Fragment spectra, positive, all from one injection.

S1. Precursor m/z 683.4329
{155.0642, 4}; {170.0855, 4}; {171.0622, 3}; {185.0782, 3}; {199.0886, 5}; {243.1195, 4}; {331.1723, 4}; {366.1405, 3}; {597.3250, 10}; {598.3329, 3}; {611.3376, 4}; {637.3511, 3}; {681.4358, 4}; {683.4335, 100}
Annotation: Tentative composition C37H63O11+. This scan alone may not settle the call. Retention time: 6.0 min.

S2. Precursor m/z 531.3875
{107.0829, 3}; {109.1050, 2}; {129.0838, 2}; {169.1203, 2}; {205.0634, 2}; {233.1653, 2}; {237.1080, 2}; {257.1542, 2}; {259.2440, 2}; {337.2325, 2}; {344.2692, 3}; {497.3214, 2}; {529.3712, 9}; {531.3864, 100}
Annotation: Unknown. Retention time: 6.2 min.

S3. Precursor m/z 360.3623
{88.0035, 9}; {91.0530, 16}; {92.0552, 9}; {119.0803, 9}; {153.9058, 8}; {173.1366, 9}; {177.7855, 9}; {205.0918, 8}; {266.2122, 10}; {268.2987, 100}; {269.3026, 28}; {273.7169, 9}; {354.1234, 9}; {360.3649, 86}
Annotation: [M]+ of C25H46N; a weak lead is Cetalkonium, CCCCCCCCCCCCCCCC[N+](C)(C)Cc1ccccc1 or something close to it. Class: Benzene and substituted derivatives. Retention time: 6.3 min.
Fragment ions: 360.3649 C25H46N+ precursor | 268.2987 C18H38N+
Chance of each structure for C25H46N [M]+: Cetalkonium, CCCCCCCCCCCCCCCC[N+](C)(C)Cc1ccccc1 0.61 | something else 0.39

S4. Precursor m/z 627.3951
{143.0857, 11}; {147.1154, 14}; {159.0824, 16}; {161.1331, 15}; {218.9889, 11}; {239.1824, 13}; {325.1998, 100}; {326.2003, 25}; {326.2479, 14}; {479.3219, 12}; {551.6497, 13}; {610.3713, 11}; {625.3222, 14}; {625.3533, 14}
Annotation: Low-mass fragments fit 161.1331 C12H17+, 143.0857 C11H11+. Retention time: 6.4 min.

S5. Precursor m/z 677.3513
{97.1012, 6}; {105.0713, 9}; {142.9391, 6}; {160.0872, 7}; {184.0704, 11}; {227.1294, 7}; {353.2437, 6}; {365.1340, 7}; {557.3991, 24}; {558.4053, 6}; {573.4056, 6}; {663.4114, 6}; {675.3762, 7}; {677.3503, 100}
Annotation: Losses from the precursor: C12H20O10 to 353.2437. Low-mass fragments fit 97.1012 C7H13+. Retention time: 6.5 min.

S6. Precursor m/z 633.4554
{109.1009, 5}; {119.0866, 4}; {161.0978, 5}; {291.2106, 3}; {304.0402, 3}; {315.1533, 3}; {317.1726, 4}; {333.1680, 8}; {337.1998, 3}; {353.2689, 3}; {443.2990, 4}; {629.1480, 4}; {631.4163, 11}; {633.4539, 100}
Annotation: Low-mass fragments fit 109.1009 C8H13+. Retention time: 6.8 min.

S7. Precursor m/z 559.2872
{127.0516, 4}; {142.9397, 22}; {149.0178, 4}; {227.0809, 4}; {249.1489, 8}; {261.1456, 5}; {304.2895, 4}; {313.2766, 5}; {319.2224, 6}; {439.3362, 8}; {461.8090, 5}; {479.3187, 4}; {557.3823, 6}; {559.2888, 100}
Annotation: Losses from the precursor: HPO3 to 479.3187. Retention time: 6.9 min.

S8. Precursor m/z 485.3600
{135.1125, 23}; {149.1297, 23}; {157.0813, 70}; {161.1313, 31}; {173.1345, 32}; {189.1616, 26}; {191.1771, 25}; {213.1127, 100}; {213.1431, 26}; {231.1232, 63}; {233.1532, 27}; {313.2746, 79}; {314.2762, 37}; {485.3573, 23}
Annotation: Low-mass fragments fit 135.1125 C5H15N2O2+. Retention time: 7.1 min.

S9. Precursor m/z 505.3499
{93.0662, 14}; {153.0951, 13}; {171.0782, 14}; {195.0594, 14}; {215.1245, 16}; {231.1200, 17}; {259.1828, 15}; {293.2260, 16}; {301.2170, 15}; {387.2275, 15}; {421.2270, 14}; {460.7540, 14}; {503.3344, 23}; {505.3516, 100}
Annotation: Ion formula C28H50NaO6+; adduct and structure open. Another ion of the same compound would help confirm this. Some main peaks are unassigned, so the spectrum may be mixed. Retention time: 7.2 min.

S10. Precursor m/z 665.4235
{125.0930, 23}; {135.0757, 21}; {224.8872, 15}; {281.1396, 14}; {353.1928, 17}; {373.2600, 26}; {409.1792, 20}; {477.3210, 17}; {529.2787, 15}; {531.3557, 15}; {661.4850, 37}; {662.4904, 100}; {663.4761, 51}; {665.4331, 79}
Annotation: Unknown. Retention time: 7.4 min.

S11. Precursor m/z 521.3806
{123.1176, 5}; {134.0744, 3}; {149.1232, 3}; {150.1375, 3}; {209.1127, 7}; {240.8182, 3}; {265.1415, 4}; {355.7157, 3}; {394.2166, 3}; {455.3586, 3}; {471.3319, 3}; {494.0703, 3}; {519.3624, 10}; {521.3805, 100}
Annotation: Tentative composition C29H54NaO6+. Retention time: 7.7 min.

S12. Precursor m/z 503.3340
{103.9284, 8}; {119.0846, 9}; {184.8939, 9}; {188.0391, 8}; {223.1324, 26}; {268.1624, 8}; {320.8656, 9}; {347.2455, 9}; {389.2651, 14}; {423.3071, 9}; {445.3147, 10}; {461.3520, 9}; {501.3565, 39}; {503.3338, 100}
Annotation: Tentative composition C28H48NaO6+. Retention time: 8.0 min.

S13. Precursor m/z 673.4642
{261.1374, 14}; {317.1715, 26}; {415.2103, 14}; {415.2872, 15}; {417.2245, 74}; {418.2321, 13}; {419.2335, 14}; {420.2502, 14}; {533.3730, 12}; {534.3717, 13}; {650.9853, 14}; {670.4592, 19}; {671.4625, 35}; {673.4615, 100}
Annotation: Tentative composition C38H66NaO8+. Retention time: 8.0 min.

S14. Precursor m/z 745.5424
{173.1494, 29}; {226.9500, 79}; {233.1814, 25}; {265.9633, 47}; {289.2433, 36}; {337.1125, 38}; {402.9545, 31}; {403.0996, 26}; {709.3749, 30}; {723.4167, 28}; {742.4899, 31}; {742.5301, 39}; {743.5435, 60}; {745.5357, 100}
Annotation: Unassigned. Retention time: 9.3 min.

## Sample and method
Source given for the study: Homo sapiens
Instrument: maXis
Preparation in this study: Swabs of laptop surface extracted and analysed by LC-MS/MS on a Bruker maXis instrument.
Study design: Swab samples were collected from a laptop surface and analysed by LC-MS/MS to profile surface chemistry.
Setting: laptop surface
Material: laptop surface swab
Project: laptop v3
Accession: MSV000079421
